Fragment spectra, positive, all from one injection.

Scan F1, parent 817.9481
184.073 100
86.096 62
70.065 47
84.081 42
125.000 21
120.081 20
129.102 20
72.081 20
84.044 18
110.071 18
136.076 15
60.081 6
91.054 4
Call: Fragments with one fitting formula: 136.076 C8H10NO+, 129.102 C6H13N2O+, 120.081 C8H10N+, 110.071 C5H8N3+, 86.096 C5H12N+, 84.081 C5H10N+, 84.044 C4H6NO+, 72.081 C4H10N+, 70.065 C4H8N+, 60.081 C3H10N+. No formula scored well. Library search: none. It comes off at 6.0 min.

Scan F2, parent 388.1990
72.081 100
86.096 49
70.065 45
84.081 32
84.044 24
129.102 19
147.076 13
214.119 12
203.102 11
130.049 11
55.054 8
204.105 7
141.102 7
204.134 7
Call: Fragments with one fitting formula: 147.076 C5H11N2O3+, 141.102 C7H13N2O+, 130.049 C5H8NO3+, 129.102 C6H13N2O+, 86.096 C5H12N+, 84.081 C5H10N+, 84.044 C4H6NO+, 72.081 C4H10N+, 70.065 C4H8N+, 55.054 C4H7+. No formula scored well. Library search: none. It comes off at 0.8 min.

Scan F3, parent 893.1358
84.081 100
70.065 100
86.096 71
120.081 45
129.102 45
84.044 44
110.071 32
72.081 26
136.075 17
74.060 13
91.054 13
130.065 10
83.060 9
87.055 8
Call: Fragments with one fitting formula: 136.075 C8H10NO+, 130.065 C9H8N+, 129.102 C6H13N2O+, 120.081 C8H10N+, 110.071 C5H8N3+, 91.054 C7H7+, 87.055 C3H7N2O+, 86.096 C5H12N+, 84.081 C5H10N+, 84.044 C4H6NO+, 83.060 C4H7N2+, 74.060 C3H8NO+, 72.081 C4H10N+, 70.065 C4H8N+. No formula scored well. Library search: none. It comes off at 5.9 min.

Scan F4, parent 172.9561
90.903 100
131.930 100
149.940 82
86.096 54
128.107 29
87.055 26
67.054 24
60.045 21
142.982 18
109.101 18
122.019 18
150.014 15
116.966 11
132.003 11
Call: Probably not a sample metabolite as such: iron adduct ion, FeC4H6N2Cl+. (p = 0.86). It comes off at 0.7 min.

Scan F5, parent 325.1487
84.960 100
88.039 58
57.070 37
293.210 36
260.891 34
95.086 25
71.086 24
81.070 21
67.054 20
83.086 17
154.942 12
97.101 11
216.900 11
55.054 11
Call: Fragments with one fitting formula: 97.101 C7H13+, 95.086 C7H11+, 88.039 C3H6NO2+, 83.086 C6H11+, 81.070 C6H9+, 71.086 C5H11+, 67.054 C5H7+, 57.070 C4H9+, 55.054 C4H7+. No formula scored well. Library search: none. It comes off at 5.8 min.

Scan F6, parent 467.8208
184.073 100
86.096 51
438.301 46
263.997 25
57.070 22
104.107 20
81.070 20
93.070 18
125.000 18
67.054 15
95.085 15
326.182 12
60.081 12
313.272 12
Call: Fragments with one fitting formula: 104.107 C5H14NO+, 95.085 C7H11+, 93.070 C7H9+, 86.096 C5H12N+, 81.070 C6H9+, 67.054 C5H7+, 60.081 C3H10N+, 57.070 C4H9+. No formula scored well. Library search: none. It comes off at 5.7 min.

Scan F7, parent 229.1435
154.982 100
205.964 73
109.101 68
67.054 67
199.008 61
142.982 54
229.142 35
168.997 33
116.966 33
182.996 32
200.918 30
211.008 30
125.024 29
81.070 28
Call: Fragments with one fitting formula: 109.101 C8H13+, 81.070 C6H9+, 67.054 C5H7+. No formula scored well. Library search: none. It comes off at 6.9 min.

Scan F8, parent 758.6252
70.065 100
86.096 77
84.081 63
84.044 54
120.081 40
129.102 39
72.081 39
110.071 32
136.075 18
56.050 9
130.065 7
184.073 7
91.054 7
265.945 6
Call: Tentative composition C43H86N2O6P+. What was isolated is the M+1 isotope of that ion. (p = 0.53). It comes off at 5.9 min.

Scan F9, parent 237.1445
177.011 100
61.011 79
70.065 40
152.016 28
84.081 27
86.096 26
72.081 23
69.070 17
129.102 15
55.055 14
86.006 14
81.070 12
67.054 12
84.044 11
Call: Tentative composition C9H21N2O5+. This ion alone may not settle the call. It comes off at 0.6 min.

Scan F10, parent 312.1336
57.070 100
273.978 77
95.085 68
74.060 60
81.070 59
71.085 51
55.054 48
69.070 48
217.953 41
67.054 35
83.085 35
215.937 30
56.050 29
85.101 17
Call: Tentative composition C17H18N3O3+. (p = 0.57). It comes off at 3.1 min.
Peak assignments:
- 95.085 C7H11+
- 83.085 C6H11+
- 81.070 C6H9+
- 74.060 C3H8NO+
- 71.085 C5H11+
- 69.070 C5H9+
- 67.054 C5H7+
- 57.070 C4H9+
- 56.050 C3H6N+
- 55.054 C4H7+

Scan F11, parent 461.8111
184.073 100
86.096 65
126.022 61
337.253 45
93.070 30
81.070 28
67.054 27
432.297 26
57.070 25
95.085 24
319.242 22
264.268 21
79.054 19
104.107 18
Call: Fragments with one fitting formula: 104.107 C5H14NO+, 95.085 C7H11+, 93.070 C7H9+, 86.096 C5H12N+, 81.070 C6H9+, 79.054 C6H7+, 67.054 C5H7+, 57.070 C4H9+. No formula scored well. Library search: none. It comes off at 5.8 min.

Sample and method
Acquired on: Q Exactive
This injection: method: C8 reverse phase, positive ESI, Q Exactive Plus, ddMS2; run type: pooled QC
Project: Mice GIMap Stomach Positive
Repository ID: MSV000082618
